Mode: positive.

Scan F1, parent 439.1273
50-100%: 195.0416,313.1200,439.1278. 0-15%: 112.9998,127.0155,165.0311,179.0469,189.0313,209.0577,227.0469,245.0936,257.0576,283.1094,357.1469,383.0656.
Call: Ranked ion formulas (unconfirmed): C17H29O9P2+ 0.56; C22H25NaO6P+ 0.29. If right, neutral C17H28O9P2, [M+H]+. Under C17H29O9P2+: fragments: 383.0656 C13H21O9P2+, 357.1469 C17H26O6P+, 313.1200 C15H22O5P+, 283.1094 C14H20O4P+, 245.0936 C11H18O4P+, 227.0469 C10H12O4P+, 195.0416 C6H12O5P+, 189.0313 C7H10O4P+, 179.0469 C6H12O4P+, 165.0311 C5H10O4P+, 127.0155 C2H8O4P+. Eluted at 4.6 min.

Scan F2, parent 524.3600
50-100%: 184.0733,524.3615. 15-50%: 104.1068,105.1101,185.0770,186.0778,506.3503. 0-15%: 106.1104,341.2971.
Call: Tentative composition C26H53NO7P+. Likely class: Glycerophospholipids. The selected precursor is its M+2 isotope peak. (p = 0.86). Eluted at 7.9 min.

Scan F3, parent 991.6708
50-100%: 496.3410. 15-50%: 478.3380 [C24H48NO8+],599.4120 [C28H59N2O11+]. 0-15%: 510.3528.
Call: Ion formula C48H101N2O14P2+; adduct and structure open. A better scan would help confirm this. (p = 0.97). Eluted at 7.6 min.

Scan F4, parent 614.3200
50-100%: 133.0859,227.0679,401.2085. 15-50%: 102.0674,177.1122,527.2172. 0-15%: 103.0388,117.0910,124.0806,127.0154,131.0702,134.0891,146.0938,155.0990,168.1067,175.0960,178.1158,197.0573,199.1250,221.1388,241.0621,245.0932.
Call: Fragments with one fitting formula: 133.0859 C6H13O3+, 131.0702 C6H11O3+, 117.0910 C6H13O2+, 103.0388 C4H7O3+. Often a marker: 133.0859 (polyethylene glycol unit); isomers are possible. Eluted at 4.5 min.

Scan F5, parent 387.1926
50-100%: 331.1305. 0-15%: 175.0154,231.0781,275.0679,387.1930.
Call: Ranked ion formulas (unconfirmed): C19H32O6P+ 0.52. Under C19H32O6P+: fragments: 331.1305 C15H24O6P+, 275.0679 C11H16O6P+, 231.0781 C10H16O4P+, 175.0154 C6H8O4P+. Precursor loses C4H8 to 331.1305. Eluted at 4.7 min.

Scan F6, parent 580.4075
50-100%: 281.2473 [C18H33O2+]. 15-50%: 184.0728 [C5H15NO4P+]. 0-15%: 104.1068 [C5H14NO+],133.0857,153.8120,198.1920,213.8115,337.0224,393.0829,469.1201,492.1711,522.3536 [C26H53NO7P+ (C2H6N2 lost)],525.1823,554.6725,561.4742.
Call: Tentative composition C28H59N3O7P+. A better scan would help confirm this. (p = 0.71). Eluted at 7.9 min.

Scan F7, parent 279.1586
50-100%: 149.0233 [C8H5O3+]. 0-15%: 95.0851 [C7H11+],109.1008 [C8H13+],121.1031,208.8788,261.9369,274.3226,274.7753.
Call: Tentatively Dibutyl phthalate, CCCCOC(=O)c1ccccc1C(=O)OCCCC or a related isomer (C16H22O4, [M+H]+). Likely class: Benzene and substituted derivatives. (p = 0.51). Eluted at 4.2 min.
Candidates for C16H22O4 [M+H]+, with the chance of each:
  0.51 Dibutyl phthalate, CCCCOC(=O)c1ccccc1C(=O)OCCCC
  0.07 Diisobutyl phthalate, CC(C)COC(=O)c1ccccc1C(=O)OCC(C)C
  0.05 MEHP, CCCCC(CC)COC(=O)c1ccccc1C(=O)O
  0.37 none of these

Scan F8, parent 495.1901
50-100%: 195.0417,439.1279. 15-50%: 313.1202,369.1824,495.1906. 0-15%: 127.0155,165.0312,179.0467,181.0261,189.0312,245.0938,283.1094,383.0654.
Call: Ranked ion formulas (unconfirmed): C21H37O9P2+ 0.85. If right, neutral C21H36O9P2, [M+H]+. Under C21H37O9P2+: fragment formulas: 439.1279 C17H29O9P2+, 383.0654 C13H21O9P2+, 369.1824 C19H30O5P+, 313.1202 C15H22O5P+, 283.1094 C14H20O4P+, 245.0938 C11H18O4P+, 195.0417 C6H12O5P+, 189.0312 C7H10O4P+, 181.0261 C5H10O5P+, 165.0312 C5H10O4P+. Precursor loses C4H8 to 439.1279. Eluted at 4.7 min.

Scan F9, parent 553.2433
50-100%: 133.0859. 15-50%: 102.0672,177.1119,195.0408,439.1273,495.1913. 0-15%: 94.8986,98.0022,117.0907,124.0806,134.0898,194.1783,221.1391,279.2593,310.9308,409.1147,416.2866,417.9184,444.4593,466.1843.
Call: Fragments with one fitting formula: 133.0859 C6H13O3+, 117.0907 C6H13O2+. Often a marker: 133.0859 (polyethylene glycol unit); isomers are possible. Eluted at 4.3 min.

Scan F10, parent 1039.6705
50-100%: 104.1068 [C5H14NO+],184.0732 [C5H15NO4P+],520.3396. 15-50%: 502.3290 [C26H49NO6P+]. 0-15%: 124.9998,258.1098,337.2739.
Call: Tentative composition C52H101N2O14P2+. Likely class: Glycerophospholipids. (p = 0.84). Eluted at 6.9 min.

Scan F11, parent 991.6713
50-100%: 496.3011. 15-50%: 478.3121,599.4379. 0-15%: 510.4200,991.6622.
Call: Ion formula C48H101N2O14P2+; adduct and structure open. A better scan would help confirm this. (p = 0.96). Eluted at 7.8 min.

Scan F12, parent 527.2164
50-100%: 127.0155 [C2H8O4P+],227.0679 [C7H16O6P+],245.0936 [C11H18O4P+],401.2086 [C20H34O6P+]. 15-50%: 189.0312 [C7H10O4P+],197.0573 [C6H14O5P+],241.0626 [C11H14O4P+]. 0-15%: 101.0595 [C5H9O2+],179.0468 [C6H12O4P+],301.1567,345.1457,527.2163 [precursor].
Call: Likely formula C22H40O10P2 ([M+H]+, ion C22H41O10P2+). (p = 0.81). Eluted at 4.5 min.
Candidates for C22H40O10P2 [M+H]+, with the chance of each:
  0.14 COP(=O)(OC)OCC(CO)(CO)COP(=O)(OC)Oc1ccc(C(C)(C)C)cc1C(C)(C)C (in silico)
  0.86 none of these

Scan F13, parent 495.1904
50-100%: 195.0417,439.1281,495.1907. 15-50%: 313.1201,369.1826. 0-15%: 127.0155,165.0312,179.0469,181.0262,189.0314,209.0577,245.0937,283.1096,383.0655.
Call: Ranked ion formulas (unconfirmed): C21H37O9P2+ 0.79. If right, neutral C21H36O9P2, [M+H]+. Under C21H37O9P2+: fragments: 439.1281 C17H29O9P2+, 383.0655 C13H21O9P2+, 369.1826 C19H30O5P+, 313.1201 C15H22O5P+, 283.1096 C14H20O4P+, 245.0937 C11H18O4P+, 195.0417 C6H12O5P+, 189.0314 C7H10O4P+, 181.0262 C5H10O5P+, 179.0469 C6H12O4P+, 165.0312 C5H10O4P+, 127.0155 C2H8O4P+. Precursor loses C4H8 to 439.1281. Eluted at 4.5 min.

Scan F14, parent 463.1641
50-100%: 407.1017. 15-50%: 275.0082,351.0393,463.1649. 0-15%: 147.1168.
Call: Ranked ion formulas (unconfirmed): C20H33O8P2+ 0.33. Precursor loses C4H8 to 407.1017. Eluted at 4.5 min.

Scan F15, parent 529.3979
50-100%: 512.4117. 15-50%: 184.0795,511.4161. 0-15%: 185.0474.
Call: Tentative composition C32H53N2O4+. A better scan would help confirm this. Some main peaks are unassigned, so the spectrum may be mixed. Eluted at 7.8 min.

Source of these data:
Sample origin: Homo sapiens
Acquired on: LTQ Velos ETD
Material: blood plasma
Clinical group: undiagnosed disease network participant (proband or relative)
Method: LC-MS/MS lipidomics positive mode
Data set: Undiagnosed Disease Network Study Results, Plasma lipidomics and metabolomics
